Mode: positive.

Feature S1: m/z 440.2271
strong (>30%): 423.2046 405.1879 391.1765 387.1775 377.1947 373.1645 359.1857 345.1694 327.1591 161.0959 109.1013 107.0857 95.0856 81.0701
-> The ion is C22H34NO8+. Elutes at 7.9 min.
Annotated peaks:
  391.1765 = C21H27O7+ (CH7NO lost)
  373.1645 = C21H25O6+ (CH9NO2 lost)
  359.1857 = C21H27O5+ (CH7NO3 lost)
  345.1694 = C20H25O5+ (C2H9NO3 lost)
  327.1591 = C20H23O4+
  161.0959 = C11H13O+
  109.1013 = C8H13+
  107.0857 = C8H11+
  95.0856 = C7H11+
  81.0701 = C6H9+

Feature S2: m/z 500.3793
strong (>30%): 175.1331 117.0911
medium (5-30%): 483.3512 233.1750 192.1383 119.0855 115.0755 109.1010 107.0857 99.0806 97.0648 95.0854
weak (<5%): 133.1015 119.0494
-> Likely PPG (8), CC(O)COC(C)COC(C)COC(C)COC(C)COC(C)COC(C)COC(C)CO (C24H50O9, [M+NH4]+). Elutes at 8.0 min.
Annotated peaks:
  233.1750 = C12H25O4+
  192.1383 = C12H18NO+
  175.1331 = C9H19O3+
  133.1015 = C10H13+
  119.0855 = C9H11+
  119.0494 = C8H7O+
  117.0911 = C6H13O2+
  115.0755 = C6H11O2+
  109.1010 = C8H13+
  107.0857 = C8H11+
  99.0806 = C6H11O+
  97.0648 = C6H9O+
  95.0854 = C7H11+
Ranked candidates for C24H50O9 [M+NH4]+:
  PPG (8), CC(O)COC(C)COC(C)COC(C)COC(C)COC(C)COC(C)COC(C)CO, p=0.72
  OCCCOCCCOCCCOCCCOCCCOCCCOCCCOCCCO, p=0.05
  CC(O)COC(C)COC(C)COC(C)COCC(C)OCC(C)OCC(C)OCC(C)O, p=0.04
  none of these, p=0.19

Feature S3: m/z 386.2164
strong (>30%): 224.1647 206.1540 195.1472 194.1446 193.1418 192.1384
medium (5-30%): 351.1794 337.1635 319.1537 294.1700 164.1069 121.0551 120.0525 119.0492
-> The ion is C19H32NO7+. This scan alone may not settle the call. Elutes at 8.0 min.

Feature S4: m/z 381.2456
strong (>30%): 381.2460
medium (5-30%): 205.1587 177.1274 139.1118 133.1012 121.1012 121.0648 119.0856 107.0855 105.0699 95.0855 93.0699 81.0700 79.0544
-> Small ions: 139.1118 C9H15O+, 133.1012 C10H13+, 121.1012 C9H13+, 121.0648 C8H9O+, 119.0856 C9H11+, 107.0855 C8H11+, 105.0699 C8H9+, 95.0855 C7H11+, 93.0699 C7H9+, 81.0700 C6H9+, 79.0544 C6H7+. Candidate ion formulas, none certain: C22H37O3S+ (score 0.41, explains 100%). Elutes at 8.0 min.

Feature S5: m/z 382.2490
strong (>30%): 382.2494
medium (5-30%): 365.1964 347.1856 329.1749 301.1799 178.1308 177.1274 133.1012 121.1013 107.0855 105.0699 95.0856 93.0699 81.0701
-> Small ions: 133.1012 C10H13+, 121.1013 C9H13+, 107.0855 C8H11+, 105.0699 C8H9+, 95.0856 C7H11+, 93.0699 C7H9+, 81.0701 C6H9+. Elutes at 8.0 min.

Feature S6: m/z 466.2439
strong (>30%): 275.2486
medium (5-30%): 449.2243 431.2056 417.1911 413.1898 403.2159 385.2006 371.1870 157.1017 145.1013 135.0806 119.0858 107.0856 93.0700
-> Ion formula probably C24H36NO8+. Elutes at 8.0 min.

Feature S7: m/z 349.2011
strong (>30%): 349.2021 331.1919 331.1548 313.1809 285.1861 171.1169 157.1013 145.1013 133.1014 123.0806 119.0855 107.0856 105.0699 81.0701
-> Ion C20H29O5+, likely [M+H]+ of C20H28O5; structure open. Elutes at 8.0 min.
Annotated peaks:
  349.2021 = C20H29O5+ precursor
  313.1809 = C20H25O3+ (2 H2O lost)
  285.1861 = C19H25O2+ (CH2O2 + H2O lost)
  171.1169 = C13H15+
  157.1013 = C12H13+
  133.1014 = C10H13+
  123.0806 = C8H11O+
  119.0855 = C9H11+
  107.0856 = C8H11+
  105.0699 = C8H9+
  81.0701 = C6H9+

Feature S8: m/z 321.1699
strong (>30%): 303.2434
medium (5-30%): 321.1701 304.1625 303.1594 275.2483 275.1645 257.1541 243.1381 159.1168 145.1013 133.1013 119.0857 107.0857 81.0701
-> Ion C18H25O5+, likely [M+H]+ of C18H24O5; structure open. Elutes at 8.1 min.

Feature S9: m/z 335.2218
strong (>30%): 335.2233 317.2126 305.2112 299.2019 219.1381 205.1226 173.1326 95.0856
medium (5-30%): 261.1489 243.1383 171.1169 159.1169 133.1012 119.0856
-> Ion C20H31O4+, likely [M+H]+ of C20H30O4; structure open. Elutes at 8.1 min.
Annotated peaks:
  335.2233 = C20H31O4+ precursor
  305.2112 = C19H29O3+ (CH2O lost)
  261.1489 = C16H21O3+ (C4H10O lost)
  219.1381 = C14H19O2+
  205.1226 = C13H17O2+
  173.1326 = C13H17+
  171.1169 = C13H15+
  159.1169 = C12H15+
  133.1012 = C10H13+
  119.0856 = C9H11+
  95.0856 = C7H11+

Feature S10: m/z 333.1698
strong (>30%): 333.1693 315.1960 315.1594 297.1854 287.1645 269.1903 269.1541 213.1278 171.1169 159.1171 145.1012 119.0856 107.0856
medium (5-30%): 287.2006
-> The ion is C19H25O5+. Elutes at 8.1 min.
Annotated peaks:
  333.1693 = C19H25O5+ precursor
  315.1594 = C19H23O4+ (H2O lost)
  287.1645 = C18H23O3+ (CH2O2 lost)
  269.1541 = C18H21O2+ (CH2O2 + H2O lost)
  213.1278 = C15H17O+
  171.1169 = C13H15+
  159.1171 = C12H15+
  119.0856 = C9H11+
  107.0856 = C8H11+

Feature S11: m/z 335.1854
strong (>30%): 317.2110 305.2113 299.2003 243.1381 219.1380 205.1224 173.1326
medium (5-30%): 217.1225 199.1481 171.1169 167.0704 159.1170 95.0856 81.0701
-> The ion is C19H27O5+. This scan alone may not settle the call. Elutes at 8.2 min.
Annotated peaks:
  243.1381 = C16H19O2+ (C3H8O3 lost)
  219.1380 = C14H19O2+
  217.1225 = C14H17O2+
  205.1224 = C13H17O2+
  199.1481 = C15H19+
  173.1326 = C13H17+
  171.1169 = C13H15+
  167.0704 = C9H11O3+
  159.1170 = C12H15+
  95.0856 = C7H11+
  81.0701 = C6H9+

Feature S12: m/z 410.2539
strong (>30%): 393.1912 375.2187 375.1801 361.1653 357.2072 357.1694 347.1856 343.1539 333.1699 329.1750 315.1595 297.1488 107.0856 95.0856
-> Ion C22H36NO6+, likely [M+NH4]+ of C22H32O6; structure open. Elutes at 8.2 min.
Annotated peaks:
  357.2072 = C22H29O4+ (2 H2O + NH3 lost)
  347.1856 = C20H27O5+ (C2H9NO lost)
  333.1699 = C19H25O5+ (C3H11NO lost)
  329.1750 = C20H25O4+ (C2H11NO2 lost)
  315.1595 = C19H23O4+ (C3H13NO2 lost)
  297.1488 = C19H21O3+
  107.0856 = C8H11+
  95.0856 = C7H11+

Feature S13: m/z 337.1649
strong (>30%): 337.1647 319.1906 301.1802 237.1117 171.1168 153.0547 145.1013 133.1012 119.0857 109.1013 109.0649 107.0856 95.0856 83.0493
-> Ion C18H25O6+, likely [M+H]+ of C18H24O6; structure open. Elutes at 8.3 min.
Annotated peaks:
  337.1647 = C18H25O6+ precursor
  237.1117 = C13H17O4+
  171.1168 = C13H15+
  153.0547 = C8H9O3+
  133.1012 = C10H13+
  119.0857 = C9H11+
  109.1013 = C8H13+
  109.0649 = C7H9O+
  107.0856 = C8H11+
  95.0856 = C7H11+
  83.0493 = C5H7O+

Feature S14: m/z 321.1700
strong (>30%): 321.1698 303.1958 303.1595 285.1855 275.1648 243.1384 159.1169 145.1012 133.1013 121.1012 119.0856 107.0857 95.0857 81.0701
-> Ion C18H25O5+, likely [M+H]+ of C18H24O5; structure open. Elutes at 8.4 min.
Annotated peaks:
  321.1698 = C18H25O5+ precursor
  303.1595 = C18H23O4+ (H2O lost)
  275.1648 = C17H23O3+ (CH2O2 lost)
  243.1384 = C16H19O2+ (C2H6O3 lost)
  159.1169 = C12H15+
  133.1013 = C10H13+
  121.1012 = C9H13+
  119.0856 = C9H11+
  107.0857 = C8H11+
  95.0857 = C7H11+
  81.0701 = C6H9+

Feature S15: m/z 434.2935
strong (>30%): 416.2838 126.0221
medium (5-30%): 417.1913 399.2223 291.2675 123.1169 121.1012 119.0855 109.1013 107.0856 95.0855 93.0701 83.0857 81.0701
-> A weak lead: FA 20:1;O amide of taurine, C22H43NO5S, [M+H]+. Elutes at 8.5 min.
Annotated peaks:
  416.2838 = C22H42NO4S+ (H2O lost)
  291.2675 = C20H35O+
  126.0221 = C2H8NO3S+
  123.1169 = C9H15+
  121.1012 = C9H13+
  119.0855 = C9H11+
  109.1013 = C8H13+
  107.0856 = C8H11+
  95.0855 = C7H11+
  93.0701 = C7H9+
  83.0857 = C6H11+
  81.0701 = C6H9+

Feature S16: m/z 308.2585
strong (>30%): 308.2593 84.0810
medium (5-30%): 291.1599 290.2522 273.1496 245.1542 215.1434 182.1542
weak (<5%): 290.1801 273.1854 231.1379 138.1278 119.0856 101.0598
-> Ion C19H34NO2+, likely [M+H]+ of C19H33NO2; structure open. Elutes at 8.6 min.
Annotated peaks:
  308.2593 = C19H34NO2+ precursor
  182.1542 = C11H20NO+
  138.1278 = C9H16N+
  119.0856 = C9H11+
  101.0598 = C5H9O2+
  84.0810 = C5H10N+

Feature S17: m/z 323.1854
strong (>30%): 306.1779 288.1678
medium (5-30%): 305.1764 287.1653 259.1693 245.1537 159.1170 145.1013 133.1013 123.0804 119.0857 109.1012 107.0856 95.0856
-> The ion is C18H27O5+. Elutes at 8.6 min.
Annotated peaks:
  287.1653 = C18H23O3+ (2 H2O lost)
  259.1693 = C17H23O2+ (CH2O2 + H2O lost)
  245.1537 = C16H21O2+ (C2H6O3 lost)
  159.1170 = C12H15+
  133.1013 = C10H13+
  123.0804 = C8H11O+
  119.0857 = C9H11+
  109.1012 = C8H13+
  107.0856 = C8H11+
  95.0856 = C7H11+

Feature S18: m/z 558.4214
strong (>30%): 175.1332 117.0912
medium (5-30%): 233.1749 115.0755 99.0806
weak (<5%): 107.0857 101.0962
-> Tentatively PPG (9), CC(O)COC(C)COC(C)COC(C)COC(C)COC(C)COC(C)COC(C)COC(C)CO (C27H56O10, [M+NH4]+). Likely class: Organooxygen compounds. Elutes at 8.6 min.
Annotated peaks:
  233.1749 = C12H25O4+
  175.1332 = C9H19O3+
  117.0912 = C6H13O2+
  115.0755 = C6H11O2+
  107.0857 = C8H11+
  101.0962 = C6H13O+
  99.0806 = C6H11O+
Ranked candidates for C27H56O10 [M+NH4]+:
  PPG (9), CC(O)COC(C)COC(C)COC(C)COC(C)COC(C)COC(C)COC(C)COC(C)CO, p=0.65
  none of these, p=0.35

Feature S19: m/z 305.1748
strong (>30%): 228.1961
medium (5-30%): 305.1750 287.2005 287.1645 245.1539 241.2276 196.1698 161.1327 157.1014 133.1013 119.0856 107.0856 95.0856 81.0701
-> The ion is C18H25O4+. Much of the strong signal is not assigned to this ion. Elutes at 8.6 min.

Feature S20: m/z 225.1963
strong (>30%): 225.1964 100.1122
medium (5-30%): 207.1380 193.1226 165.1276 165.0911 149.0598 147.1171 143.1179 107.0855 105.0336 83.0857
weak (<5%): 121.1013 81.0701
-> Tentatively Dicyclohexylurea, O=C(NC1CCCCC1)NC1CCCCC1 or a related isomer (C13H24N2O, [M+H]+). Elutes at 8.7 min.
Annotated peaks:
  225.1964 = C13H25N2O+ precursor
  165.1276 = C11H17O+ (C2H8N2 lost)
  147.1171 = C11H15+ (C2H10N2O lost)
  143.1179 = C7H15N2O+ (C6H10 lost)
  121.1013 = C9H13+
  107.0855 = C8H11+
  105.0336 = C7H5O+
  100.1122 = C6H14N+
  83.0857 = C6H11+
  81.0701 = C6H9+
Ranked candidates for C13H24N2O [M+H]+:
  Dicyclohexylurea, O=C(NC1CCCCC1)NC1CCCCC1, p=0.23
  none of these, p=0.77

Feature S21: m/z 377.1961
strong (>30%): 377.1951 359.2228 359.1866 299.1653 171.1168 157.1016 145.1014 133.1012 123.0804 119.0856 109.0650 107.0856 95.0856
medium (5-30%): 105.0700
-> Ion C21H29O6+, likely [M+H]+ of C21H28O6; structure open. Likely class: Prenol lipids. Elutes at 8.7 min.
Annotated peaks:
  377.1951 = C21H29O6+ precursor
  359.1866 = C21H27O5+ (H2O lost)
  299.1653 = C19H23O3+ (C2H6O3 lost)
  171.1168 = C13H15+
  157.1016 = C12H13+
  133.1012 = C10H13+
  123.0804 = C8H11O+
  119.0856 = C9H11+
  109.0650 = C7H9O+
  107.0856 = C8H11+
  105.0700 = C8H9+
  95.0856 = C7H11+

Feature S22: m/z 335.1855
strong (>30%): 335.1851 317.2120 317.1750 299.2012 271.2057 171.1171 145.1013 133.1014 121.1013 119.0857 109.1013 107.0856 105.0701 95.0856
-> The ion is C19H27O5+. Elutes at 8.7 min.
Annotated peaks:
  335.1851 = C19H27O5+ precursor
  317.1750 = C19H25O4+ (H2O lost)
  171.1171 = C13H15+
  133.1014 = C10H13+
  121.1013 = C9H13+
  119.0857 = C9H11+
  109.1013 = C8H13+
  107.0856 = C8H11+
  105.0701 = C8H9+
  95.0856 = C7H11+

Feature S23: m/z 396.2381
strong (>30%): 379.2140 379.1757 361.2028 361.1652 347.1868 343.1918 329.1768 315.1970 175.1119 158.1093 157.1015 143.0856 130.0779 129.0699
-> Ion C21H34NO6+, likely [M+NH4]+ of C21H30O6; structure open. Elutes at 8.7 min.
Annotated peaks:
  175.1119 = C12H15O+
  158.1093 = C12H14+•
  157.1015 = C12H13+
  143.0856 = C11H11+
  130.0779 = C10H10+•
  129.0699 = C10H9+

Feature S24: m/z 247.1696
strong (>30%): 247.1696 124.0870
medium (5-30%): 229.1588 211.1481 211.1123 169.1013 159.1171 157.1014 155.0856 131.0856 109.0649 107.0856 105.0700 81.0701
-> The ion is C16H23O2+. Elutes at 8.7 min.
Annotated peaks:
  247.1696 = C16H23O2+ precursor
  229.1588 = C16H21O+ (H2O lost)
  211.1481 = C16H19+ (2 H2O lost)
  169.1013 = C13H13+ (C3H10O2 lost)
  159.1171 = C12H15+ (C4H8O2 lost)
  157.1014 = C12H13+ (C4H10O2 lost)
  131.0856 = C10H11+
  109.0649 = C7H9O+
  107.0856 = C8H11+
  105.0700 = C8H9+
  81.0701 = C6H9+

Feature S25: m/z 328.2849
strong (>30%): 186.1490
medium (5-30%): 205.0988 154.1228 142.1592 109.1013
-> Ion C19H38NO3+, likely [M+H]+ of C19H37NO3; structure open. Elutes at 8.7 min.
Annotated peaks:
  186.1490 = C10H20NO2+
  154.1228 = C9H16NO+
  142.1592 = C9H20N+
  109.1013 = C8H13+

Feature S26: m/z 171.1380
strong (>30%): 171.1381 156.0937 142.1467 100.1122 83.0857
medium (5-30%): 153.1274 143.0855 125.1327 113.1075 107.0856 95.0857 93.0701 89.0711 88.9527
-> Ion C10H19O2+, likely [M+H]+ of C10H18O2; structure open. Much of the strong signal is not assigned to this ion. Elutes at 8.8 min.

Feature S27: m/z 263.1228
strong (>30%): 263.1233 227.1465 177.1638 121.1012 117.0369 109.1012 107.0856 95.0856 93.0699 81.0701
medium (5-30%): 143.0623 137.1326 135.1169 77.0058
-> Ion formula probably C13H24ClOS+. Elutes at 8.9 min.
Annotated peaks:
  263.1233 = C13H24ClOS+ precursor
  227.1465 = C13H23OS+ (HCl lost)
  177.1638 = C13H21+ (H3ClOS lost)
  143.0623 = C8H12Cl+
  137.1326 = C10H17+
  135.1169 = C10H15+
  121.1012 = C9H13+
  117.0369 = C5H9OS+
  109.1012 = C8H13+
  107.0856 = C8H11+
  95.0856 = C7H11+
  93.0699 = C7H9+
  81.0701 = C6H9+
  77.0058 = C2H5OS+

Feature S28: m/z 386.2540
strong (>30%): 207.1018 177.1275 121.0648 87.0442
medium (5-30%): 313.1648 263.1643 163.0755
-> Likely Cc1cc(CCC(=O)OCCOCCOCCO)cc(C(C)(C)C)c1O (C20H32O6, [M+NH4]+). Likely class: Benzene and substituted derivatives. Elutes at 8.9 min.
Annotated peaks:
  313.1648 = C16H25O6+ (*c1cc(CCC(=O)OCCOCCOCCO)cc(C)c1O)
  207.1018 = C12H15O3+
  177.1275 = C12H17O+ (*Cc1cc(C)c(O)c(C(C)(C)C)c1)
  163.0755 = C10H11O2+
  121.0648 = C8H9O+
  87.0442 = C4H7O2+
Ranked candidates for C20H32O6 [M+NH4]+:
  Cc1cc(CCC(=O)OCCOCCOCCO)cc(C(C)(C)C)c1O, p=0.80
  none of these, p=0.20

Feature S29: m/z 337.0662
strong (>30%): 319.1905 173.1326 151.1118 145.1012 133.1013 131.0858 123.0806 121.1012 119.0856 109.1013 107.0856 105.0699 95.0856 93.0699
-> Small ions: 133.1013 C10H13+, 131.0858 C10H11+, 123.0806 C8H11O+, 121.1012 C9H13+, 119.0856 C9H11+, 109.1013 C8H13+, 107.0856 C8H11+, 105.0699 C8H9+, 95.0856 C7H11+, 93.0699 C7H9+. Elutes at 9.0 min.

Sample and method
Source given for the study: environmental samples
Mass spectrometer: Q Exactive
Study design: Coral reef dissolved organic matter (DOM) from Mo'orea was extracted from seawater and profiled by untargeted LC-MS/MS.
Setting: coral reef, Mo'orea
Method: Q Exactive LC-MS/MS, PPL extract
Material: seawater DOM (PPL extract)
Study: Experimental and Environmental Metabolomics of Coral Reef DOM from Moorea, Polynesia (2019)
